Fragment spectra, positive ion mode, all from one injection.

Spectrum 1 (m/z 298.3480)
298.3472/100 <C20H44N+ (precursor)>
186.2229/21 <C12H28N+>
158.1915/8 <C10H24N+>
95.0865/4
Interpretation: Likely Octyl-decyl-dimethylammonium, CCCCCCCCCC[N+](C)(C)CCCCCCCC or a close isomer (C20H44N, [M]+). Estimated probability 0.73. It comes off at 441 s.
Candidates, with the chance of each: Octyl-decyl-dimethylammonium, CCCCCCCCCC[N+](C)(C)CCCCCCCC as [M]+ 47% | Dymanthine, CCCCCCCCCCCCCCCCCCN(C)C as [M+H]+ 8% | something else 45%

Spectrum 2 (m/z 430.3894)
311.2948/100 <C20H39O2+>
312.2983/24
430.3893/11 <C25H52NO4+ (precursor)>
313.3039/3
311.2498/2
Interpretation: Tentatively bis(2-hydroxyethyl)-methyl-(2-octadecanoyloxyethyl)azanium, CCCCCCCCCCCCCCCCCC(=O)OCC[N+](C)(CCO)CCO or a related isomer (C25H52NO4, [M]+). Estimated probability 0.62. It comes off at 482 s.
Candidates, with the chance of each: bis(2-hydroxyethyl)-methyl-(2-octadecanoyloxyethyl)azanium, CCCCCCCCCCCCCCCCCC(=O)OCC[N+](C)(CCO)CCO as [M]+ 62% | 2-(2-prop-2-enoxyethoxy)ethyl octadecanoate, C=CCOCCOCCOC(=O)CCCCCCCCCCCCCCCCC as [M+NH4]+ 4% | 2-[2-[2-(methylamino)ethoxy]ethoxy]ethyl octadecanoate, CCCCCCCCCCCCCCCCCC(=O)OCCOCCOCCNC as [M+H]+ 3% | something else 31%

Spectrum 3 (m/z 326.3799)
326.3790/100 <C22H48N+ (precursor)>
186.2220/33 <C12H28N+>
133.0997/3
111.0840/3
187.2293/3
Interpretation: Tentative composition C22H48N+. Likely class: Organonitrogen compounds. A better scan would help confirm this. Estimated probability 0.89. It comes off at 478 s.

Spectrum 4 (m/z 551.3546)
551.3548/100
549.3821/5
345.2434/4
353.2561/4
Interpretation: Tentative composition C29H52NaO8+. Another ion of the same compound would help confirm this. It comes off at 461 s.

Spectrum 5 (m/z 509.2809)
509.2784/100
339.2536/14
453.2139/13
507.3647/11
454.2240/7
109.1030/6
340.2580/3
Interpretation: Tentative composition C29H43NaO4P+. Another ion of the same compound would help confirm this. It comes off at 497 s.

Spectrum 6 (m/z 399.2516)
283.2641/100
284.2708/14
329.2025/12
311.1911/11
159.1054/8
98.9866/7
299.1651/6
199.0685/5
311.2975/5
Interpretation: Composition C18H40O7P+; not identified further. Another ion of the same compound would help confirm this. Some main peaks are unassigned, so the spectrum may be mixed. It comes off at 443 s.

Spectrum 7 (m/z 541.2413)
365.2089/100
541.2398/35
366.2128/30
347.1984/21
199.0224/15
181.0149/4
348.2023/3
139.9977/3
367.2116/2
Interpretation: Likely formula C28H38O9 ([M+Na]+, ion C28H38NaO9+). It comes off at 414 s.

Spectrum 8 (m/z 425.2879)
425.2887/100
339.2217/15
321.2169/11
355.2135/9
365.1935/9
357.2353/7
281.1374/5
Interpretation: Tentative composition C22H42NaO6+. A better scan would help confirm this. It comes off at 485 s.

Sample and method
Organism or sample type: Homo sapiens
MS platform: maXis
Preparation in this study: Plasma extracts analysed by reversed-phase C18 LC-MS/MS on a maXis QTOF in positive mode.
Run details: material: blood plasma; method: C18 reversed phase, positive mode, maXis QTOF
Study: ONR - Human-Plasma - QTOF
